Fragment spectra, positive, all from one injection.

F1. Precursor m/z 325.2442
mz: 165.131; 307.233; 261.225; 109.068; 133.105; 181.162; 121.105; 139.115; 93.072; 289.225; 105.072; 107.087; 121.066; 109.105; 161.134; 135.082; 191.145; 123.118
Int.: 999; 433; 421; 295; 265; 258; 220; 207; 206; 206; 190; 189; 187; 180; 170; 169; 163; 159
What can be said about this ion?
Mass differences fit H2O to 307.233, 2 H2O to 289.225. By mass alone: 123.118 C9H15+, 107.087 C8H11+, 93.072 C7H9+. Observed at 9.0 min.

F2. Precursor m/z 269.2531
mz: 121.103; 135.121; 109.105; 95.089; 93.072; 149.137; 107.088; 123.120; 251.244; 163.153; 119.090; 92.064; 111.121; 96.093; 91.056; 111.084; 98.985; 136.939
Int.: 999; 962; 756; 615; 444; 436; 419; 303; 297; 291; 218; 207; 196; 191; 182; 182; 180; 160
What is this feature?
Mass differences fit H2O to 251.244. Observed at 9.1 min.

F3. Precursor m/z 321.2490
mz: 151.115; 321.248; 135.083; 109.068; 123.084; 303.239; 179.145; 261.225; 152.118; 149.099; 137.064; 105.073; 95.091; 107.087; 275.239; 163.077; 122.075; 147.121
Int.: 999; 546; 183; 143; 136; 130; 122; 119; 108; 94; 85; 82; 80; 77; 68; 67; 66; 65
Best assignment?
Mass differences fit H2O to 303.239. By mass alone: 107.087 C8H11+. Observed at 9.5 min.

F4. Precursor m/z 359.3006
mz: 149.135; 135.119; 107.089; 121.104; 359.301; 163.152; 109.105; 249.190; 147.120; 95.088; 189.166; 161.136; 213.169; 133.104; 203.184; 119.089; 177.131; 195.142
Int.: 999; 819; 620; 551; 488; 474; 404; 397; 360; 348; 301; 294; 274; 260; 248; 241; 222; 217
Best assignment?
By mass alone: 135.119 C10H15+. Observed at 9.8 min.

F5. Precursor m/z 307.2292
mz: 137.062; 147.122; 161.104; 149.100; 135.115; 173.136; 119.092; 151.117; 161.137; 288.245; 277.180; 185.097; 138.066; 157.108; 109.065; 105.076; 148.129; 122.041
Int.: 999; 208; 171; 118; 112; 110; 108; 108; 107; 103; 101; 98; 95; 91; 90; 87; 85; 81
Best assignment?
Tentative composition C19H31O3+. This spectrum alone may not be enough to confirm it. Much of the strong signal is not assigned to this ion. Observed at 10.1 min.

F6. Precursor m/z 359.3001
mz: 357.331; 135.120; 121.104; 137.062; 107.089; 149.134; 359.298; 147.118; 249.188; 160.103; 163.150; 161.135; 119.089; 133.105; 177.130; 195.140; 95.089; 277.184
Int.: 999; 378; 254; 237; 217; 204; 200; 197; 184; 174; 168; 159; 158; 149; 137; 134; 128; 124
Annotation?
By mass alone: 149.134 C11H17+. Observed at 10.2 min.

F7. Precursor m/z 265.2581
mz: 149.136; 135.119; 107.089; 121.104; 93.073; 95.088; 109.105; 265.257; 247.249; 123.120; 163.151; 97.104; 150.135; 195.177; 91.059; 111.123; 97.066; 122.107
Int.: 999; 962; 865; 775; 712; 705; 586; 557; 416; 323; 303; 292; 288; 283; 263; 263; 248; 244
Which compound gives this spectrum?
Mass differences fit H2O to 247.249. Observed at 10.3 min.

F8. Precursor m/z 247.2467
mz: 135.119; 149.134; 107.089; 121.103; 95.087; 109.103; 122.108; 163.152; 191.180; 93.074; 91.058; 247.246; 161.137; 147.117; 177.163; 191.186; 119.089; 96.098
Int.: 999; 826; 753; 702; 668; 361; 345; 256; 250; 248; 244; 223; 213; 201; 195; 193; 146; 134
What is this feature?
Mass differences fit C4H8 to 191.186. By mass alone: 121.103 C9H13+. Observed at 10.3 min.

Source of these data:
Organism: Homo sapiens
MS platform: maXis
Study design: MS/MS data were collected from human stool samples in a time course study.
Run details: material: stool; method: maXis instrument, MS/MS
Project: Human Stool Study from Human Stool
